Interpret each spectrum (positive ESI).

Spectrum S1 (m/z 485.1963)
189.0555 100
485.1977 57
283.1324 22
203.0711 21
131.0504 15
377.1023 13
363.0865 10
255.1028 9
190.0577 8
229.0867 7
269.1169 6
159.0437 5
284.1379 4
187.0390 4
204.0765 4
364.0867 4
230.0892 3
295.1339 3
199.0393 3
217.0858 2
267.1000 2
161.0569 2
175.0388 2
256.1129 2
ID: Likely formula C30H28O6 ([M+H]+, ion C30H29O6+). Likely class: Coumarins and derivatives. Estimated probability 0.89. It comes off at 7.8 min.

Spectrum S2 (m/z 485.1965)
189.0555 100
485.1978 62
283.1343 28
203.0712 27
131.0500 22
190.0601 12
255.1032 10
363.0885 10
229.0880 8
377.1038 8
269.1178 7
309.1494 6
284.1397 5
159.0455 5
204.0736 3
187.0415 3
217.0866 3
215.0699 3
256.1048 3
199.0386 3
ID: Likely formula C30H28O6 ([M+H]+, ion C30H29O6+). Likely class: Coumarins and derivatives. Estimated probability 0.90. It comes off at 7.8 min.

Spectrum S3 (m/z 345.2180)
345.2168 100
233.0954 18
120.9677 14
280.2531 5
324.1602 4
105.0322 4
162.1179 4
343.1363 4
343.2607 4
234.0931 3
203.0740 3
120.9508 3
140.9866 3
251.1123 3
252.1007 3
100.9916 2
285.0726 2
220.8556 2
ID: Tentative composition C16H35NaO4P+. It comes off at 7.8 min.

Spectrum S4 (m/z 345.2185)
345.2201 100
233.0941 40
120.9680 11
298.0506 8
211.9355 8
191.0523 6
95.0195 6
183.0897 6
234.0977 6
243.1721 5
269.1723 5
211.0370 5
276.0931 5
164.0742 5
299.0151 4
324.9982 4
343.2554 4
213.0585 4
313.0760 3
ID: Tentative composition C16H35NaO4P+. This scan alone may not settle the call. It comes off at 7.8 min.

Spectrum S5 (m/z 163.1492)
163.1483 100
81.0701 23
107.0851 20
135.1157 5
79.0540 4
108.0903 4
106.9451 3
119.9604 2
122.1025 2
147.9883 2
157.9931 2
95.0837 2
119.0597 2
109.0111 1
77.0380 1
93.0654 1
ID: The ion is C12H19+. This scan alone may not settle the call. Estimated probability 0.94. It comes off at 8.0 min.

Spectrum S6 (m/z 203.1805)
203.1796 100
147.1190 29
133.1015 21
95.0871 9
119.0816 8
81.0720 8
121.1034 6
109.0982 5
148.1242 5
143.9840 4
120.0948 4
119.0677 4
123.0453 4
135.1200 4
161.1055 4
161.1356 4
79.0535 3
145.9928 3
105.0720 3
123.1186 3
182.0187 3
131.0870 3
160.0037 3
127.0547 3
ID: The ion is C15H23+. This scan alone may not settle the call. It comes off at 8.0 min.

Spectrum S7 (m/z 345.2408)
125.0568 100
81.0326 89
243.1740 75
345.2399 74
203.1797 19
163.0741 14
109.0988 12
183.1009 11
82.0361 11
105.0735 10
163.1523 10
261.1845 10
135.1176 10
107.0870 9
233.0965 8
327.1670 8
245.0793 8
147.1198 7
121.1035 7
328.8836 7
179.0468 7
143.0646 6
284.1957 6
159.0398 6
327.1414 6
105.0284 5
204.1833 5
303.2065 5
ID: Fragments: 203.1797 C15H23+, 163.0741 C8H12NaO2+, 125.0568 C5H10NaO2+. Likely formula C20H34O3 ([M+Na]+, ion C20H34NaO3+). Estimated probability 0.82. It comes off at 8.0 min.
Possible structures for C20H34O3 [M+Na]+ (probability): CC(C)CC(=O)OC1CC2(C)OC(C)(C)C1CC1C(C)CCC12: 11%; CC1=CCC2(C)CCC(O)(C(C)C)C2C(OC(=O)CC(C)C)C1: 5%; CCC(C)C(=O)OC(C)(C)C12CC3CC(C1)C(C(C)(C)O)(C3)C2: 4%; none of these: 80%

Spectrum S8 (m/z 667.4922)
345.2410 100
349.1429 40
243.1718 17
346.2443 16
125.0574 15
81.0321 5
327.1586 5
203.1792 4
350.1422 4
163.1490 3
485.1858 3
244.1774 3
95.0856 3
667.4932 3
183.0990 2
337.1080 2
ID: Fragment formulas: 243.1718 C15H24NaO+, 125.0574 C5H10NaO2+, 81.0321 C3H6NaO+. Tentative composition C40H68NaO6+. Estimated probability 0.57. It comes off at 8.0 min.

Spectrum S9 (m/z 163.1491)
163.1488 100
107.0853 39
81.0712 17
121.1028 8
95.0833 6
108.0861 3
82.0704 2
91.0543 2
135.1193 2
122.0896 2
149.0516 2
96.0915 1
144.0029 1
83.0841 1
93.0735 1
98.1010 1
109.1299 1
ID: The ion is C12H19+. This scan alone may not settle the call. Estimated probability 0.96. It comes off at 8.0 min.

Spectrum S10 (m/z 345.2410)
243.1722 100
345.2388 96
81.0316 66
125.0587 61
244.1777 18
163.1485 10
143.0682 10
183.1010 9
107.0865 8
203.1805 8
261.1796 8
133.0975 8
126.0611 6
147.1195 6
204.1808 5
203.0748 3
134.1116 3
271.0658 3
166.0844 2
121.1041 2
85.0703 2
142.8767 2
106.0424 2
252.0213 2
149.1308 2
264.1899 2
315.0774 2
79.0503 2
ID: Peaks explained: 243.1722 C15H24NaO+, 163.1485 C12H19+, 125.0587 C5H10NaO2+, 81.0316 C3H6NaO+. Likely formula C20H34O3 ([M+Na]+, ion C20H34NaO3+). Estimated probability 0.84. It comes off at 8.1 min.
Possible structures for C20H34O3 [M+Na]+ (probability): CC(C)CC(=O)OC1CC2(C)OC(C)(C)C1CC1C(C)CCC12: 11%; CC1=CCC2(C)CCC(O)(C(C)C)C2C(OC(=O)CC(C)C)C1: 5%; CCC(C)C(=O)OC(C)(C)C12CC3CC(C1)C(C(C)(C)O)(C3)C2: 4%; none of these: 80%

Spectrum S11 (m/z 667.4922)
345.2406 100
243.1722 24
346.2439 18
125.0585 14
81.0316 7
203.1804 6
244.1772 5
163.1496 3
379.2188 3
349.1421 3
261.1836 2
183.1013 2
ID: Tentative composition C40H68NaO6+. Estimated probability 0.57. It comes off at 8.1 min.

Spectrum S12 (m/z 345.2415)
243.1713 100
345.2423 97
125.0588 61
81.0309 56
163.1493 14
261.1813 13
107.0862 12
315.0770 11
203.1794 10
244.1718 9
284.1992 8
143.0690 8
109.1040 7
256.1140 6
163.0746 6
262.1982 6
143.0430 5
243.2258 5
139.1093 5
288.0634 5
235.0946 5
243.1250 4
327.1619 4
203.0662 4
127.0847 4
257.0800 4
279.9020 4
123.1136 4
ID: Likely formula C20H34O3 ([M+Na]+, ion C20H34NaO3+). Estimated probability 0.81. It comes off at 8.1 min.
Possible structures for C20H34O3 [M+Na]+ (probability): CC(C)CC(=O)OC1CC2(C)OC(C)(C)C1CC1C(C)CCC12: 11%; CC1=CCC2(C)CCC(O)(C(C)C)C2C(OC(=O)CC(C)C)C1: 5%; CCC(C)C(=O)OC(C)(C)C12CC3CC(C1)C(C(C)(C)O)(C3)C2: 4%; none of these: 80%

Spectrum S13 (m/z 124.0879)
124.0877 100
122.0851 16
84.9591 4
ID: Tentative composition C6H10N3+. This scan alone may not settle the call. It comes off at 8.2 min.

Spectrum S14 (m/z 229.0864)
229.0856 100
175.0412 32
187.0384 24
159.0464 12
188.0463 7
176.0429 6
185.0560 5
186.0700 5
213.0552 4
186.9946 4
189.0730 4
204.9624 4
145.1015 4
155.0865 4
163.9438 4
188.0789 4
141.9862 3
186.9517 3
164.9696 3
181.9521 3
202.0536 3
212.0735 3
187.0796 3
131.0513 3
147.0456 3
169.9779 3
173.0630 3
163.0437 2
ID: Likely formula C14H12O3 ([M+H]+, ion C14H13O3+). Likely class: Coumarins and derivatives. Estimated probability 0.90. It comes off at 8.2 min.
Possible structures (probability): Marmesin, CC(C)(O)C1Cc2cc3ccc(=O)oc3cc2O1 as [M+H-H2O]+: 10%; 2-prop-1-en-2-yl-2,3-dihydrofuro[2,3-g]chromen-6-one, C=C(C)C1Cc2cc3oc(=O)ccc3cc2O1 as [M+H]+: 10%; angenomalin, C=C(C)C1Cc2c(ccc3ccc(=O)oc23)O1 as [M+H]+: 5%; none of these: 75%

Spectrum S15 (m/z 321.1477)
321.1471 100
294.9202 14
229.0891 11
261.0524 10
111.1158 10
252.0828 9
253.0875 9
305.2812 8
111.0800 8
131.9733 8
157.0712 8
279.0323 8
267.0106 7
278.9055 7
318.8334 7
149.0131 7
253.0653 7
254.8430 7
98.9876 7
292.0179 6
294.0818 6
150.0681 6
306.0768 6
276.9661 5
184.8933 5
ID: The ion is C19H22NaO3+. This ion alone may not settle the call. It comes off at 8.2 min.

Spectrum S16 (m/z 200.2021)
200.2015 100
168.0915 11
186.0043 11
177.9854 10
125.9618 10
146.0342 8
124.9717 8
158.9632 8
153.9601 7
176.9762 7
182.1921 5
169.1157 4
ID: Tentative composition C12H26NO+. This scan alone may not settle the call. It comes off at 8.2 min.

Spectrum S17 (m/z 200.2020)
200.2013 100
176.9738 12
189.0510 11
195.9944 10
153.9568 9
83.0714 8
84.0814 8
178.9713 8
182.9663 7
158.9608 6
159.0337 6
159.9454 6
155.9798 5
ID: Tentative composition C12H26NO+. This scan alone may not settle the call. It comes off at 8.3 min.

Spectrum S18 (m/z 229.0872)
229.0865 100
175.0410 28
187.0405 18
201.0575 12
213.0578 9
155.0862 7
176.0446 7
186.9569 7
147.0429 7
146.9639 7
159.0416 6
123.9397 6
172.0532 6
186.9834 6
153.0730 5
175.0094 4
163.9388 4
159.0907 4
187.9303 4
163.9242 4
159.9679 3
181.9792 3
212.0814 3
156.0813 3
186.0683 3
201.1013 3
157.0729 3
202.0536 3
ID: Peaks explained: 187.0405 C11H7O3+, 175.0410 C10H7O3+, 155.0862 C12H11+. Likely formula C14H12O3 ([M+H]+, ion C14H13O3+). It comes off at 8.5 min.

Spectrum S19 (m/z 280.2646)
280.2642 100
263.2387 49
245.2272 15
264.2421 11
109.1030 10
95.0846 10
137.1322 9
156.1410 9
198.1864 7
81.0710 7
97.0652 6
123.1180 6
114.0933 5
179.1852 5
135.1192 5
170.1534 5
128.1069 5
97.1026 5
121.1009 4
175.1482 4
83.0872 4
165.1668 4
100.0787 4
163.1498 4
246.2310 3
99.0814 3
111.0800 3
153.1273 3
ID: A weak lead: FA 18:2 amide, C18H33NO, [M+H]+. Estimated probability 0.57. It comes off at 8.6 min.

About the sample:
Source: Citrus sinensis
MS platform: maXis 4G
Preparation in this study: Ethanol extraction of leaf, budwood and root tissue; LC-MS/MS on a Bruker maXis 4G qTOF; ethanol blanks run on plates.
Run details: extract: ethanol; material: Roots; strain: Ruby Red scion; health: Sick; disease rating: 4; setting: orchard grove; genotype: rootstock 897 (Cleo x Flying Dragon Trifoliate)
Project: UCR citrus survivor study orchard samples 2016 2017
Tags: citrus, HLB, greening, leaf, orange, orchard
